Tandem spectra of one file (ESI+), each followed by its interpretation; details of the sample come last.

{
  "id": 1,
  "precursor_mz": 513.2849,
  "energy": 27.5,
  "peaks": [[81.0705, 999, "C6H9+"], [137.0598, 760, "C8H9O2+"], [417.1690, 376], [459.2542, 371, "C30H35O4+ (loss of 3 H2O)"], [95.0862, 365, "C7H11+"], [109.0653, 358, "C7H9O+"], [477.2653, 347, "C30H37O5+ (loss of 2 H2O)"], [91.0547, 315, "C7H7+"], [119.0859, 306, "C9H11+"], [83.0498, 305, "C5H7O+"], [93.0705, 301, "C7H9+"], [79.0549, 286, "C6H7+"], [105.0703, 269, "C8H9+"], [169.1016, 238, "C13H13+"]]
}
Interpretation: Likely formula C30H40O7 ([M+H]+, ion C30H41O7+).

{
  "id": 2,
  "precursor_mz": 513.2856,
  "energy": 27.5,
  "peaks": [[477.2682, 999], [93.0704, 696, "C7H9+"], [95.0861, 639, "C7H11+"], [495.2802, 621], [91.0548, 466, "C7H7+"], [105.0702, 450, "C8H9+"], [119.0858, 440, "C9H11+"], [157.1014, 397, "C12H13+"], [81.0706, 393, "C6H9+"], [131.0857, 390, "C10H11+"], [145.1010, 375, "C11H13+"], [513.2909, 375, "C30H41O7+ precursor"], [107.0859, 351, "C8H11+"], [83.0498, 350, "C5H7O+"]]
}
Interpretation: Ion formula C30H41O7+; adduct and structure open.

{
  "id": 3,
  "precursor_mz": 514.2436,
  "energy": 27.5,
  "peaks": [[81.0707, 999, "C6H9+"], [95.0861, 963, "C7H11+"], [367.1532, 959], [397.1646, 863, "C23H25O6+"], [67.0551, 817, "C5H7+"], [335.1277, 749, "C21H19O4+"], [145.1014, 739, "C11H13+"], [107.0860, 704, "C8H11+"], [79.0550, 692, "C6H7+"], [69.0705, 592, "C5H9+"], [119.0855, 582, "C9H11+"], [55.0550, 569, "C4H7+"], [93.0704, 548, "C7H9+"], [105.0705, 546, "C8H9+"]]
}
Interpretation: Tentative composition C28H36NO8+.

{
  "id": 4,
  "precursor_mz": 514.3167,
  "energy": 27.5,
  "peaks": [[479.2784, 999], [461.2685, 965, "C30H37O4+ (loss of 2 H2O + NH3)"], [119.0858, 404, "C9H11+"], [419.2604, 400], [157.1013, 341, "C12H13+"], [443.2584, 314, "C30H35O3+ (loss of H9NO3)"], [105.0705, 313, "C8H9+"], [131.0858, 307, "C10H11+"], [171.1171, 303, "C13H15+"], [107.0860, 288, "C8H11+"], [95.0862, 262, "C7H11+"], [145.1017, 261, "C11H13+"], [93.0705, 245, "C7H9+"], [183.1171, 241, "C14H15+"]]
}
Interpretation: Likely formula C30H40O6 ([M+NH4]+, ion C30H44NO6+).

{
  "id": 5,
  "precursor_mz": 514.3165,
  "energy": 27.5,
  "peaks": [[461.2686, 999, "C30H37O4+ (loss of 2 H2O + NH3)"], [85.0655, 932, "C5H9O+"], [267.0655, 803, "C16H11O4+"], [385.1259, 721], [83.0498, 688, "C5H7O+"], [413.1602, 547], [329.1021, 453, "C18H17O6+"], [297.0755, 421], [314.0767, 421], [105.0703, 405, "C8H9+"], [55.0551, 356, "C4H7+"], [313.0702, 348], [95.0862, 334, "C7H11+"], [286.0477, 308, "C15H10O6+•"]]
}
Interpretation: Tentative composition C30H44NO6+.

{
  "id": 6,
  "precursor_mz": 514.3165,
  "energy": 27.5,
  "peaks": [[297.1855, 999, "C20H25O2+"], [323.2007, 961, "C22H27O2+"], [157.1012, 673, "C12H13+"], [81.0705, 664, "C6H9+"], [95.0860, 662, "C7H11+"], [478.2686, 625], [93.0704, 602, "C7H9+"], [107.0860, 571, "C8H11+"], [119.0859, 551, "C9H11+"], [195.1167, 534, "C15H15+"], [479.2784, 491], [105.0703, 488, "C8H9+"], [91.0548, 470, "C7H7+"], [169.1012, 458, "C13H13+"]]
}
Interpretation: Tentative composition C30H44NO6+.

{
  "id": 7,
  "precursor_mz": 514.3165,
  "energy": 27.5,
  "peaks": [[83.0498, 999, "C5H7O+"], [55.0552, 600, "C4H7+"], [461.2688, 373, "C30H37O4+ (loss of 2 H2O + NH3)"], [119.0857, 326, "C9H11+"], [385.1272, 325], [91.0549, 259, "C7H7+"], [95.0860, 255, "C7H11+"], [323.0908, 219], [297.0751, 216], [479.2773, 213], [443.2586, 207, "C30H35O3+ (loss of H9NO3)"], [67.0550, 206, "C5H7+"], [105.0706, 206, "C8H9+"], [157.1009, 198, "C12H13+"]]
}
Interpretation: Tentative composition C30H44NO6+.

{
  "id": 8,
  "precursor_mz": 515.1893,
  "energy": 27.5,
  "peaks": [[515.1876, 999, "C25H32NaO10+ precursor"], [425.2327, 318], [171.0419, 311, "C9H8NaO2+"], [137.0599, 126, "C8H9O2+"], [81.0706, 116, "C6H9+"], [334.1022, 83, "C15H19NaO7+•"], [109.0652, 82, "C7H9O+"], [353.1370, 78, "C19H22NaO5+"], [437.1922, 74], [407.2228, 68], [159.0807, 66, "C11H11O+"], [419.1839, 63, "C24H28NaO5+ (loss of CH4O5)"], [172.0495, 58, "C9H9NaO2+•"], [455.1983, 53]]
}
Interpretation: Tentative composition C25H32NaO10+.

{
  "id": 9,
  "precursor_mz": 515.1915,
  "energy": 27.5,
  "peaks": [[297.0760, 999, "C17H13O5+"], [195.0656, 885, "C10H11O4+"], [99.0448, 862, "C5H7O2+"], [355.1167, 649], [315.0867, 641, "C17H15O6+"], [326.0790, 624, "C18H14O6+•"], [311.0549, 558, "C17H11O6+"], [137.0600, 549, "C8H9O2+"], [343.0807, 521], [255.0656, 416, "C15H11O4+"], [81.0707, 412, "C6H9+"], [353.1025, 382, "C20H17O6+"], [268.0361, 365, "C15H8O5+•"], [283.0603, 365, "C16H11O5+"]]
}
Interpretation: Tentative composition C27H31O10+.

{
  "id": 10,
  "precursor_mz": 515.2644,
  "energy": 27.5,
  "peaks": [[461.2314, 999], [479.2417, 608], [443.2206, 594], [119.0858, 455, "C9H11+"], [95.0861, 410, "C7H11+"], [93.0704, 405, "C7H9+"], [105.0703, 380, "C8H9+"], [91.0548, 358, "C7H7+"], [239.1430, 320, "C17H19O+"], [145.1010, 319, "C11H13+"], [143.0856, 311, "C11H11+"], [83.0498, 283, "C5H7O+"], [157.1012, 283, "C12H13+"], [497.2507, 255]]
}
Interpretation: Likely formula C29H38O8 ([M+H]+, ion C29H39O8+).

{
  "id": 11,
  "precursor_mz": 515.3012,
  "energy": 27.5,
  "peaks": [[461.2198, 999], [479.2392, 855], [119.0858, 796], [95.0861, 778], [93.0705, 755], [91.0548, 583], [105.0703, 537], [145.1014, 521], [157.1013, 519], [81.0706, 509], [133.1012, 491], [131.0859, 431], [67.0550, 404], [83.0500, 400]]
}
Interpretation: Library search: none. Formula: undetermined. Low-mass fragments fit 157.1013 C12H13+, 145.1014 C11H13+, 133.1012 C10H13+, 131.0859 C10H11+, 119.0858 C9H11+, 105.0703 C8H9+, 95.0861 C7H11+, 93.0705 C7H9+, 91.0548 C7H7+. Often a marker: 91.0548 (benzyl or tropylium); isomers are possible.

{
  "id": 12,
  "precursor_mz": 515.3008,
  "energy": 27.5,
  "peaks": [[497.2527, 999], [121.0651, 559, "C8H9O+"], [479.2351, 334], [93.0704, 324, "C7H9+"], [175.0755, 246, "C11H11O2+"], [461.2305, 232], [95.0861, 230, "C7H11+"], [123.0806, 206, "C8H11O+"], [91.0548, 199, "C7H7+"], [435.2524, 173, "C28H35O4+ (loss of C2H8O3)"], [105.0702, 161, "C8H9+"], [145.1013, 151, "C11H13+"], [119.0858, 144, "C9H11+"], [111.0807, 132, "C7H11O+"]]
}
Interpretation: Tentative composition C30H43O7+.

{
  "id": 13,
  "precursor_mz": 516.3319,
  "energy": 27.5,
  "peaks": [[83.0499, 999, "C5H7O+"], [55.0551, 487, "C4H7+"], [435.2518, 171], [516.3311, 153, "C30H46NO6+ precursor"], [417.2416, 139], [409.2731, 134], [119.0860, 115, "C9H11+"], [95.0860, 110, "C7H11+"], [367.2632, 107, "C25H35O2+"], [67.0550, 106, "C5H7+"], [389.2458, 104], [145.1014, 84, "C11H13+"], [159.1173, 82, "C12H15+"], [171.1172, 76, "C13H15+"]]
}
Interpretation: Tentative composition C30H46NO6+.

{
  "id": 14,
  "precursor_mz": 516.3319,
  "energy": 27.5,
  "peaks": [[421.2740, 999, "C28H37O3+ (loss of C2H9NO3)"], [437.3047, 976, "C29H41O3+ (loss of CH5NO3)"], [463.2847, 630, "C30H39O4+ (loss of 2 H2O + NH3)"], [69.0896, 566], [419.2962, 387, "C29H39O2+ (loss of CH7NO4)"], [95.0858, 349, "C7H11+"], [481.2910, 310], [119.0860, 247, "C9H11+"], [107.0858, 213, "C8H11+"], [93.0705, 211, "C7H9+"], [157.1011, 211, "C12H13+"], [169.1017, 206, "C13H13+"], [67.0550, 202, "C5H7+"], [159.1172, 202, "C12H15+"]]
}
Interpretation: Tentative composition C30H46NO6+.

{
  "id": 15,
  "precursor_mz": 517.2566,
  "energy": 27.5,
  "peaks": [[517.2560, 999, "C30H38NaO6+ precursor"], [499.2444, 74], [365.1720, 30, "C21H26NaO4+"], [69.0840, 23], [455.2552, 23, "C29H36NaO3+ (loss of CH2O3)"], [481.2354, 23], [437.2452, 21, "C29H34NaO2+ (loss of CH4O4)"], [500.2504, 10], [133.0263, 9, "C6H6NaO2+"], [397.2153, 8, "C26H30NaO2+"], [267.1357, 7, "C16H20NaO2+"], [453.2402, 5, "C29H34NaO3+ (loss of CH2O2 + H2O)"], [473.2668, 5, "C29H38NaO4+ (loss of CO2)"]]
}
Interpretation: Likely formula C30H38O6 ([M+Na]+, ion C30H38NaO6+).

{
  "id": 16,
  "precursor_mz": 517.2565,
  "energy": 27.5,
  "peaks": [[517.2562, 999, "C30H38NaO6+ precursor"], [499.2454, 330, "C30H36NaO5+ (loss of H2O)"], [455.2562, 58, "C29H36NaO3+ (loss of CH2O3)"], [500.2506, 36], [415.2252, 15, "C26H32NaO3+"], [473.2685, 15, "C29H38NaO4+ (loss of CO2)"], [95.0862, 9], [55.0549, 8], [133.1010, 7], [177.0542, 7]]
}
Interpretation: Tentative composition C30H38NaO6+.
Possible structures for C30H38O6 [M+Na]+ (probability): Ripostatin A, CC(=CCc1ccccc1)CCC1(O)CC2CC(CC(C)=CCC=CCC(CC(=O)O)=CC(=O)O2)O1 0.17; CC(=CCc1ccccc1)CCC(=O)CC1CC(O)CC(C)=CCC=CCC(CC(=O)O)=CC(=O)O1 0.03; something else 0.80

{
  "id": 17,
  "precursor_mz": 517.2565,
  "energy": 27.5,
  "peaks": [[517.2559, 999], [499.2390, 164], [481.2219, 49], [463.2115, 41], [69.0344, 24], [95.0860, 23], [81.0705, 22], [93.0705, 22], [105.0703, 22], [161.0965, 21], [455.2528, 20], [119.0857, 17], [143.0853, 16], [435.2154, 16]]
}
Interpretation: Tentative composition C30H38NaO6+.

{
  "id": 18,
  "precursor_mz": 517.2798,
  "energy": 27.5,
  "peaks": [[463.2477, 999, "C29H35O5+ (loss of 3 H2O)"], [445.2372, 793, "C29H33O4+ (loss of H8O4)"], [105.0703, 238, "C8H9+"], [427.2264, 232, "C29H31O3+ (loss of H10O5)"], [83.0498, 223, "C5H7O+"], [499.2455, 211], [157.1013, 195, "C12H13+"], [225.1273, 193, "C16H17O+"], [481.2592, 193, "C29H37O6+ (loss of 2 H2O)"], [93.0706, 191, "C7H9+"], [91.0549, 188, "C7H7+"], [95.0860, 188, "C7H11+"], [119.0860, 186, "C9H11+"], [155.0853, 168, "C12H11+"]]
}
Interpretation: Likely formula C29H40O8 ([M+H]+, ion C29H41O8+).

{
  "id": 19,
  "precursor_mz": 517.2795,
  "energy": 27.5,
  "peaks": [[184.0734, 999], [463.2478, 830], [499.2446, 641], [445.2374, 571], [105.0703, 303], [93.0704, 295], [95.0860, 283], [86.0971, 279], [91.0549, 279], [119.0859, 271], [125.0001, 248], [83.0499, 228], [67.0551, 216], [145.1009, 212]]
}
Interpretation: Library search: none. Formula: undetermined. Precursor loses 3 H2O to 463.2478. Low-mass fragments fit 119.0859 C9H11+, 105.0703 C8H9+, 95.0860 C7H11+, 93.0704 C7H9+, 91.0549 C7H7+, 86.0971 C5H12N+. Often a marker: 91.0549 (benzyl or tropylium); isomers are possible.

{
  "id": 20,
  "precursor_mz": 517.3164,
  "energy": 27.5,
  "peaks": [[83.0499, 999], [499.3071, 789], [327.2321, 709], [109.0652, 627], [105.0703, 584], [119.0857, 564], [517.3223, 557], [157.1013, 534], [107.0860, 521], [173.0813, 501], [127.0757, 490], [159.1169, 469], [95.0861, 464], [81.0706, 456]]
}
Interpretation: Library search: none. Formula: undetermined. Precursor loses H2O to 499.3071. Low-mass fragments fit 173.0813 C8H13O4+, 159.1169 C12H15+, 157.1013 C12H13+, 127.0757 C7H11O2+, 119.0857 C9H11+, 109.0652 C7H9O+, 107.0860 C8H11+, 105.0703 C8H9+, 95.0861 C7H11+.

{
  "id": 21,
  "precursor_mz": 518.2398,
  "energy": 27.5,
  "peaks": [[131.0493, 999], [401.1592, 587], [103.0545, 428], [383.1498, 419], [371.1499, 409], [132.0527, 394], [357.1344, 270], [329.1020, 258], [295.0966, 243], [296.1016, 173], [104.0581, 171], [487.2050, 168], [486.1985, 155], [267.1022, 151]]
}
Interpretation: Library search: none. Formula: undetermined. Low-mass fragments fit 103.0545 C8H7+.

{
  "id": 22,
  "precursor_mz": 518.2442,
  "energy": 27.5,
  "peaks": [[85.0291, 999, "C4H5O2+"], [145.0495, 654, "C6H9O4+"], [97.0289, 598, "C5H5O2+"], [73.0292, 521, "C3H5O2+"], [133.0496, 514, "C5H9O4+"], [69.0343, 420, "C4H5O+"], [115.0392, 384, "C5H7O3+"], [147.0443, 372, "C9H7O2+"], [127.0393, 365, "C6H7O3+"], [105.0702, 321, "C8H9+"], [163.0598, 301, "C6H11O5+"], [224.1284, 281, "C12H18NO3+"], [57.0343, 193, "C3H5O+"], [122.0966, 156]]
}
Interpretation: Tentative composition C20H40NO14+.

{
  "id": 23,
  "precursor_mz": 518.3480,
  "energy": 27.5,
  "peaks": [[465.3002, 999, "C30H41O4+ (loss of 2 H2O + NH3)"], [95.0863, 547, "C7H11+"], [501.2619, 430], [119.0859, 372, "C9H11+"], [157.1015, 344, "C12H13+"], [93.0706, 332, "C7H9+"], [447.2885, 312], [171.1170, 306, "C13H15+"], [145.1016, 304, "C11H13+"], [143.0857, 303, "C11H11+"], [159.1174, 293, "C12H15+"], [105.0701, 272, "C8H9+"], [425.2676, 261], [183.1172, 260, "C14H15+"]]
}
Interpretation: Tentative composition C30H48NO6+.

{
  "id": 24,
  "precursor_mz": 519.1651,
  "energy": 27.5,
  "peaks": [[105.0339, 999, "C7H5O+"], [207.1016, 225, "C12H15O3+"], [184.0734, 191, "C9H12O4+•"], [297.0755, 126, "C17H13O5+"], [397.1279, 124, "C22H21O7+"], [95.0497, 103, "C6H7O+"], [132.0571, 97], [53.0395, 75, "C4H5+"], [86.0971, 67], [379.1183, 64, "C22H19O6+"], [323.0912, 63, "C19H15O5+"], [326.0780, 48], [147.0804, 44, "C10H11O+"], [119.0494, 43, "C8H7O+"]]
}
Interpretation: Likely formula C29H26O9 ([M+H]+, ion C29H27O9+).

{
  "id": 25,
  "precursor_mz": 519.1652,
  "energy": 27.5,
  "peaks": [[105.0339, 999, "C7H5O+"], [207.1016, 214, "C12H15O3+"], [397.1277, 176, "C22H21O7+"], [297.0757, 114, "C17H13O5+"], [95.0497, 94, "C6H7O+"], [132.0571, 88], [379.1169, 71], [323.0910, 70, "C19H15O5+"], [326.0780, 70], [53.0395, 66, "C4H5+"], [382.1047, 61], [340.0941, 55], [348.0993, 53], [325.0714, 49, "C18H13O6+"]]
}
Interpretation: Likely formula C29H26O9 ([M+H]+, ion C29H27O9+).

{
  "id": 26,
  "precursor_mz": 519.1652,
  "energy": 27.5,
  "peaks": [[105.0339, 999, "C7H5O+"], [297.0757, 248, "C17H13O5+"], [95.0497, 106, "C6H7O+"], [53.0395, 83, "C4H5+"], [251.0340, 50], [266.0575, 39], [239.0340, 31], [282.0523, 30], [501.2608, 29], [51.0238, 23], [77.0393, 22], [106.0372, 21]]
}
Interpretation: Tentative composition C29H27O9+.

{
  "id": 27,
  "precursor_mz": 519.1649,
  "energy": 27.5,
  "peaks": [[105.0339, 999, "C7H5O+"], [357.0966, 461, "C19H17O7+"], [340.0938, 338, "C19H16O6+•"], [326.0781, 334, "C18H14O6+•"], [325.0707, 206, "C18H13O6+"], [397.1279, 177, "C22H21O7+"], [95.0497, 119, "C6H7O+"], [323.0909, 113, "C19H15O5+"], [283.0599, 106, "C16H11O5+"], [379.1170, 106], [53.0394, 97, "C4H5+"], [297.0751, 92], [207.1012, 78, "C12H15O3+"], [299.0905, 74]]
}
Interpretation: Tentative composition C29H27O9+.

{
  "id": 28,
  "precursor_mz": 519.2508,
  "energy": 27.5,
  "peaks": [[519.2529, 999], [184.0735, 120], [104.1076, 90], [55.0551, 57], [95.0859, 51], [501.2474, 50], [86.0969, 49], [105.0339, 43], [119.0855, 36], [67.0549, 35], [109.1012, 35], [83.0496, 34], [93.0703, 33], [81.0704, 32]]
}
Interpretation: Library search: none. Formula: undetermined. Low-mass fragments fit 119.0855 C9H11+, 109.1012 C8H13+, 104.1076 C5H14NO+, 95.0859 C7H11+, 93.0703 C7H9+, 86.0969 C5H12N+, 83.0496 C5H7O+, 81.0704 C6H9+. Often a marker: 104.1076 (choline); isomers are possible.

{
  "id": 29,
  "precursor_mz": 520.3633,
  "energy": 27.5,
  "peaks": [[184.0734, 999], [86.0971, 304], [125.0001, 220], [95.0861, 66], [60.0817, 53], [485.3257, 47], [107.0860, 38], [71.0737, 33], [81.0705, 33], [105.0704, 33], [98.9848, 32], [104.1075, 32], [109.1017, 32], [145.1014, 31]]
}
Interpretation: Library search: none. Tentative formulas, best first: C30H50NO6+, score 0.75. If C30H50NO6+: fragment formulas: 485.3257 C30H45O5+, 95.0861 C7H11+, 86.0971 C5H12N+, 60.0817 C3H10N+.

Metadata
Source given for the study: Schisandra chinensis
Acquired on: Q Exactive
Study: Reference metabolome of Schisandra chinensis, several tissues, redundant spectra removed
